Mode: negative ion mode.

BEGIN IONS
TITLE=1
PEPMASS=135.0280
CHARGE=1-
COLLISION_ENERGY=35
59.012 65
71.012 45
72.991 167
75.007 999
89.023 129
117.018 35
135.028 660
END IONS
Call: Precursor loses CH2O2 to 89.023, C2H4O2 to 75.007. Observed at 588 s.

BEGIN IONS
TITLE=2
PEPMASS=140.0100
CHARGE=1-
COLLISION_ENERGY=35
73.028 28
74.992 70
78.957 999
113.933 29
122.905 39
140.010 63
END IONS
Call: Tentative composition C2H7NO4P-. This scan alone may not settle the call. Some main peaks are unassigned, so the spectrum may be mixed. Observed at 604 s.

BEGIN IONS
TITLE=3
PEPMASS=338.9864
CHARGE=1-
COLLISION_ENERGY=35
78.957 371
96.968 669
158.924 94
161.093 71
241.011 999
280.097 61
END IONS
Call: Precursor loses H3PO4 to 241.011. Observed at 651 s.

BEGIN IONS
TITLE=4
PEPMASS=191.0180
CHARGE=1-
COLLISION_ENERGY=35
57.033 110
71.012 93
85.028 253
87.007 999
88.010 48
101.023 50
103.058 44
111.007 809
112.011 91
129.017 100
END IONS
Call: The ion is C6H7O7-. This scan alone may not settle the call. Some main peaks are unassigned, so the spectrum may be mixed. Observed at 611 s.

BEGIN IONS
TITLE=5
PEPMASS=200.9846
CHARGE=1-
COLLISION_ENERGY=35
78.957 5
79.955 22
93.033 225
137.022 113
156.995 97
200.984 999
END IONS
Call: C7H5O5S-; most likely C7H6O5S as [M-H]-. No structure assigned. Observed at 601 s.

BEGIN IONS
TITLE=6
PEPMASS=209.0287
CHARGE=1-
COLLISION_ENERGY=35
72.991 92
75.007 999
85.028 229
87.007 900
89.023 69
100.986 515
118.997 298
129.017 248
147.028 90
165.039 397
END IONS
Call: C6H9O8-; most likely C6H10O8 as [M-H]-. No structure assigned. Some main peaks are unassigned, so the spectrum may be mixed. Observed at 607 s.

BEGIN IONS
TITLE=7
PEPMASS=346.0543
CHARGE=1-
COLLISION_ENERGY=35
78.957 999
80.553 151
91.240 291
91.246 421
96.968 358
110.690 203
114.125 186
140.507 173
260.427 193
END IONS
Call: The ion is C10H13N5O7P-. This scan alone may not settle the call. Some main peaks are unassigned, so the spectrum may be mixed. Observed at 604 s.

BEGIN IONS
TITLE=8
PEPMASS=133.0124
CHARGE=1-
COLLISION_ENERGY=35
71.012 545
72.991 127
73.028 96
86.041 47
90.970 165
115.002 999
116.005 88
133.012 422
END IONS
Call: Precursor loses H2O to 115.002. The spectrum may be mixed. Observed at 641 s.

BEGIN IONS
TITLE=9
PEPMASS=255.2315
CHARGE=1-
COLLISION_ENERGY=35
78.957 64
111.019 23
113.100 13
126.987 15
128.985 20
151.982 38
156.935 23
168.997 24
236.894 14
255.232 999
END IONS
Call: Tentative composition C16H31O2-. This scan alone may not settle the call. Observed at 644 s.

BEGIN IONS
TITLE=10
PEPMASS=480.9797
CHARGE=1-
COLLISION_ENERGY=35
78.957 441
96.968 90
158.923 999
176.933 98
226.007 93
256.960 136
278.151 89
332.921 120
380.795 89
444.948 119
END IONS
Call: The ion is C10H16N2O14P3-. Some main peaks are unassigned, so the spectrum may be mixed. Observed at 578 s.

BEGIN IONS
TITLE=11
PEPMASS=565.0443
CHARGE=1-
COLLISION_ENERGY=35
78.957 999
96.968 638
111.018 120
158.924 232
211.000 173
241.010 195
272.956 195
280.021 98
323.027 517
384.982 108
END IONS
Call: Likely Uridine diphosphate glucose, O=c1nc(O)ccn1C1OC(COP(=O)(O)OP(=O)(O)OC2OC(CO)C(O)C(O)C2O)C(O)C1O or a close isomer (C15H24N2O17P2, [M-H]-). Some main peaks are unassigned, so the spectrum may be mixed. Observed at 581 s.

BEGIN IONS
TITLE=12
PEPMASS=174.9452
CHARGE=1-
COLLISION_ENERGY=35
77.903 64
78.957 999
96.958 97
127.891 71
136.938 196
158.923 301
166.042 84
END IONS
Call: Reads as inorganic or metal-containing ion. Estimated probability 0.80. The spectrum may be mixed. Observed at 621 s.

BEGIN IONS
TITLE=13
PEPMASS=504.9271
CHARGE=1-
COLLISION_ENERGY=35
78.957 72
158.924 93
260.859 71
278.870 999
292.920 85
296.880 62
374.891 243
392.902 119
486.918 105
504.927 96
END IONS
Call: Reads as inorganic or metal-containing ion. Estimated probability 0.80. Observed at 641 s.

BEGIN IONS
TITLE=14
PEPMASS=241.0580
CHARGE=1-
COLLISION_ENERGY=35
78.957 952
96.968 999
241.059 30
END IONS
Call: C6H14N2O6P-; most likely C6H15N2O6P as [M-H]-. No structure assigned. Some main peaks are unassigned, so the spectrum may be mixed. Observed at 594 s.

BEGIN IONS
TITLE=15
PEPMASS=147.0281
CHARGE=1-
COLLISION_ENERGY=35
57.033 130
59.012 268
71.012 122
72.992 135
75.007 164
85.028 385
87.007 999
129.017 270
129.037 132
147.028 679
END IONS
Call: Precursor loses H2O to 129.017, C2H4O2 to 87.007. Observed at 621 s.

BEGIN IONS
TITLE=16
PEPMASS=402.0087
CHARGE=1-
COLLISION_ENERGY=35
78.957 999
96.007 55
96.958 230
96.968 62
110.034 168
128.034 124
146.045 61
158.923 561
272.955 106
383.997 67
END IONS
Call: The ion is C9H14N3O11P2-. This scan alone may not settle the call. Some main peaks are unassigned, so the spectrum may be mixed. Observed at 617 s.

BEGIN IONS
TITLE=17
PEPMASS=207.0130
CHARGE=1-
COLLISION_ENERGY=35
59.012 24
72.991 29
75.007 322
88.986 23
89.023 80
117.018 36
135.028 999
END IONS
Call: Tentative composition C6H7O8-. This scan alone may not settle the call. Some main peaks are unassigned, so the spectrum may be mixed. Observed at 585 s.

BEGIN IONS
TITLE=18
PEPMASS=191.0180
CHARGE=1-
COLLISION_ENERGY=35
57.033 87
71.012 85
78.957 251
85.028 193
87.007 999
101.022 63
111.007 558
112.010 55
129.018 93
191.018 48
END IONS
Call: The ion is C6H7O7-. This scan alone may not settle the call. Some main peaks are unassigned, so the spectrum may be mixed. Observed at 578 s.

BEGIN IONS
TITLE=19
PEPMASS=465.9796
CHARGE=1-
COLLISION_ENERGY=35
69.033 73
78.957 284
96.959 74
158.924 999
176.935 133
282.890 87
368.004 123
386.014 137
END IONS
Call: [M-H]- of C9H16N3O13P3; best candidate, uncertain: dCTP, Nc1ccn(C2CC(O)C(COP(=O)(O)OP(=O)(O)OP(=O)(O)O)O2)c(=O)n1. Some main peaks are unassigned, so the spectrum may be mixed. Observed at 624 s.

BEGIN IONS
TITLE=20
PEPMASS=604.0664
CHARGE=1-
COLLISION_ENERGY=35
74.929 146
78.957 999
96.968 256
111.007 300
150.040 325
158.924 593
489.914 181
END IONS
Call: The ion is C16H24N5O16P2-. Some main peaks are unassigned, so the spectrum may be mixed. Observed at 651 s.

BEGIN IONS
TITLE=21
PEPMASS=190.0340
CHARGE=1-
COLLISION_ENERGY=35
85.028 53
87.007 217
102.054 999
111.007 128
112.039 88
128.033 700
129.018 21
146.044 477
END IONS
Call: Tentative composition C6H8NO6-. This spectrum alone may not be enough to confirm it. Some main peaks are unassigned, so the spectrum may be mixed. Observed at 601 s.

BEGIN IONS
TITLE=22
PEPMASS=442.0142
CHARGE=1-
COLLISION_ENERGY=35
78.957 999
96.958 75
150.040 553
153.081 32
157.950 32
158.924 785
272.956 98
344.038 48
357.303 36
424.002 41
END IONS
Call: [M-H]- of C10H15N5O11P2, probably Guanosine diphosphate, Nc1nc(=O)c2ncn(C3OC(COP(=O)(O)OP(=O)(O)O)C(O)C3O)c2[nH]1. Some main peaks are unassigned, so the spectrum may be mixed. Observed at 631 s.

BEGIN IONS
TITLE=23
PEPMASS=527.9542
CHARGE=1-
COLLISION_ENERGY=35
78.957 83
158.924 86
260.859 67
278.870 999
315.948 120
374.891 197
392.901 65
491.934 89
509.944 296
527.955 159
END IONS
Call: Reads as inorganic or metal-containing ion. Estimated probability 0.80. Observed at 598 s.

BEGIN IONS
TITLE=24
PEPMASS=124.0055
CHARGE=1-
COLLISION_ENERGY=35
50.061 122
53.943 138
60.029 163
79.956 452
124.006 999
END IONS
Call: Reads as inorganic or metal-containing ion. This scan alone may not settle the call. Estimated probability 0.75. Observed at 648 s.

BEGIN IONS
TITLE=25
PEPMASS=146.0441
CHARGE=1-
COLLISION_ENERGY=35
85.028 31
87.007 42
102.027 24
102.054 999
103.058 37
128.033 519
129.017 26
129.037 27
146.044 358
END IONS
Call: The ion is C5H8NO4-. This scan alone may not settle the call. Observed at 598 s.

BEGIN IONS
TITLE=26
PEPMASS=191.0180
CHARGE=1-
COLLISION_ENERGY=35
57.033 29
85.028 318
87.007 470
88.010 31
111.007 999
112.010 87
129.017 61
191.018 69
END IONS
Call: The ion is C6H7O7-. This scan alone may not settle the call. Some main peaks are unassigned, so the spectrum may be mixed. Observed at 634 s.

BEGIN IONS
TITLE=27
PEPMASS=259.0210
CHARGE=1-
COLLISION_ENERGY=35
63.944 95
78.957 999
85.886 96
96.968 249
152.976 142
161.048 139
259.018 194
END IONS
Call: C6H12O9P-; most likely C6H13O9P as [M-H]-. No structure assigned. Some main peaks are unassigned, so the spectrum may be mixed. Observed at 614 s.

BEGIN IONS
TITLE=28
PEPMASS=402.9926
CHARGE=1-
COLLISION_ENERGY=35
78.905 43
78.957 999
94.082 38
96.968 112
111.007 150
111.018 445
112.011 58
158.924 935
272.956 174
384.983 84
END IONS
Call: The ion is C9H13N2O12P2-. Some main peaks are unassigned, so the spectrum may be mixed. Observed at 648 s.

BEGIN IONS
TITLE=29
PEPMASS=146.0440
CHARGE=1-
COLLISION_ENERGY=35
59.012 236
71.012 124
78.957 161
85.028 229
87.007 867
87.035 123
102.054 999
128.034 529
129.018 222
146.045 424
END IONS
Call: Tentative composition C5H8NO4-. This scan alone may not settle the call. Observed at 621 s.

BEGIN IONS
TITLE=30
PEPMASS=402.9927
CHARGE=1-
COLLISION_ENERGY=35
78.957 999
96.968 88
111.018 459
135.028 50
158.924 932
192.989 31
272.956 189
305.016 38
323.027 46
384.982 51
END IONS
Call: The ion is C9H13N2O12P2-. Some main peaks are unassigned, so the spectrum may be mixed. Observed at 575 s.

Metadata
Organism or sample type: Mus musculus
Acquired on: Thermo Q Exactive Orbitrap
Study design: Atlas of mouse fetal tissue metabolism from mid to late gestation in normal and diabetic (Akita) pregnancy, using 13C-glucose infusion of dams. Fetal brain and heart and maternal serum were compared across embryonic days and maternal genotype.
Run details: treatment: 13C-glucose infusion of dam for 3 hours; material: fetal brain; health: normal pregnancy (euglycemic); time: embryonic day 10; genotype: wild type dam
Project: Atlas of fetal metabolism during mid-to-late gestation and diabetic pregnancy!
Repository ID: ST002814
